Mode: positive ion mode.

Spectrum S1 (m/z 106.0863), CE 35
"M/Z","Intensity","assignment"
"42.034","477","C2H4N+ (C2H8O2 lost)"
"43.018","23",""
"44.049","188","C2H6N+ (C2H6O2 lost)"
"45.033","193","C2H5O+ (C2H7NO lost)"
"60.044","1000","C2H6NO+ (C2H6O lost)"
"68.049","24",""
"70.065","379","C4H8N+ (2 H2O lost)"
"88.039","95",""
"88.075","286","C4H10NO+ (H2O lost)"
"106.086","297","precursor"
Which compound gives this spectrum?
Likely Diethanolamine, OCCNCCO (C4H11NO2, [M+H]+). Likely class: Organonitrogen compounds. The spectrum may be mixed. tR 717 s.
Chance of each structure for C4H11NO2 [M+H]+: Diethanolamine, OCCNCCO (0.86); something else (0.14)

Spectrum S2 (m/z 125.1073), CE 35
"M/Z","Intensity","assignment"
"41.038","89","C3H5+ (C4H8N2 lost)"
"42.034","71","C2H4N+ (C5H9N lost)"
"43.018","43",""
"45.033","37",""
"56.049","90","C3H6N+ (C4H7N lost)"
"57.070","176","C4H9+ (C3H4N2 lost)"
"69.045","352","C3H5N2+ (C4H8 lost)"
"76.044","28",""
"84.044","390",""
"95.060","61","C5H7N2+ (C2H6 lost)"
"98.984","46",""
"109.076","224","C6H9N2+ (CH4 lost)"
"110.084","193",""
"125.107","1000","precursor"
What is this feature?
Ion formula C7H13N2+; adduct and structure open. Likely class: Azoles. tR 712 s.

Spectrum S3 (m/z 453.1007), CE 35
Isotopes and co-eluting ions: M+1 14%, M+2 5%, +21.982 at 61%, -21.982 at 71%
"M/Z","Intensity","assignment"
"59.060","26",""
"176.992","140",""
"195.003","1000",""
"238.045","875","C5H14NNaO6P+"
"239.048","35",""
Best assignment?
Tentative composition C10H28N2NaO12P2+. tR 723 s.

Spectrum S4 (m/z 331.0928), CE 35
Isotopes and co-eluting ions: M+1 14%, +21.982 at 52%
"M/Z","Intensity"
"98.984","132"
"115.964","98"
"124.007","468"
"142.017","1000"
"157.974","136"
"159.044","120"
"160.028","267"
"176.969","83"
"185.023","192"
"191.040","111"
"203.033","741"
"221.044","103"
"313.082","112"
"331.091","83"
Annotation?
Mass differences fit H2O to 313.082. No confident formula. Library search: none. tR 713 s.

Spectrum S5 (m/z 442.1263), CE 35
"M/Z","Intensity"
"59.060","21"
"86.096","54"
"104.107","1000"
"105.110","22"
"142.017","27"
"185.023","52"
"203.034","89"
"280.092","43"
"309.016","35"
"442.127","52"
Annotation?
Small ions: 104.107 C5H14NO+, 86.096 C5H12N+. Possible markers: 104.107 (choline). No confident formula. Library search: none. tR 713 s.

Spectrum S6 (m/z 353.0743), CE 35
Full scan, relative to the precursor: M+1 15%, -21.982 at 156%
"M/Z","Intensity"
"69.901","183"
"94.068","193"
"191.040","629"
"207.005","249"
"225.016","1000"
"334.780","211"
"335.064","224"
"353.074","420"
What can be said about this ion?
Mass differences fit H2O to 335.064. Tentative formulas, best first: C16H14N2NaO6+ 0.58. If right, neutral C16H14N2O6, [M+Na]+. If C16H14N2NaO6+: main product ions: 335.064 C16H12N2NaO5+, 225.016 C11H6NaO4+. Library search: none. tR 715 s.

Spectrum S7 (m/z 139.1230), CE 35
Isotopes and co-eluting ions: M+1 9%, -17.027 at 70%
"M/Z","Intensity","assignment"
"41.039","65","C3H5+ (C5H10N2 lost)"
"43.018","155",""
"56.057","63",""
"56.965","570",""
"57.070","109","C4H9+ (C4H6N2 lost)"
"61.930","63",""
"83.060","380","C4H7N2+ (C4H8 lost)"
"109.076","83","C6H9N2+ (C2H6 lost)"
"123.092","139","C7H11N2+ (CH4 lost)"
"124.099","198",""
"139.123","1000","precursor"
Which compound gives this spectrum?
Ion formula C8H15N2+; adduct and structure open. tR 707 s.

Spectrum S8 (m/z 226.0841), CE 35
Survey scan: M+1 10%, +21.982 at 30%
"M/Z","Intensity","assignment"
"43.018","67","C2H3O+ (C5H14NO4P lost)"
"70.065","135","C4H8N+ (C3H9O5P lost)"
"71.073","78",""
"86.096","1000","C5H12N+ (C2H5O5P lost)"
"91.054","132","C7H7+ (H10NO5P lost)"
"96.081","206","C6H10N+ (CH7O5P lost)"
"97.084","132",""
"102.968","438",""
"104.107","123","C5H14NO+ (C2H3O4P lost)"
"120.978","163",""
"125.000","301","C2H6O4P+ (C5H11NO lost)"
"167.010","95","C4H8O5P+ (C3H9N lost)"
"184.073","111","C5H15NO4P+ (C2H2O lost)"
"226.084","143","precursor"
Best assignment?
Tentative composition C7H17NO5P+. tR 707 s.
Chance of each structure for C7H17NO5P [M]+: 2-[acetyloxy(hydroxy)phosphoryl]oxyethyl-trimethylazanium, CC(=O)OP(=O)(O)OCC[N+](C)(C)C (0.11); 2-[hydroxy(2-oxoethoxy)phosphoryl]oxyethyl-trimethylazanium, C[N+](C)(C)CCOP(=O)(O)OCC=O (0.08); something else (0.81)

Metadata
Species: Homo sapiens
Acquired on: Thermo Orbitrap Fusion Lumos Tribrid
Sample: treatment: rapamycin (mTOR inhibitor); health: leukemia, short-term responder to CD19 CAR T therapy; method: HILIC positive mode; material: CAR-T cells; outcome: Short term responders
Title: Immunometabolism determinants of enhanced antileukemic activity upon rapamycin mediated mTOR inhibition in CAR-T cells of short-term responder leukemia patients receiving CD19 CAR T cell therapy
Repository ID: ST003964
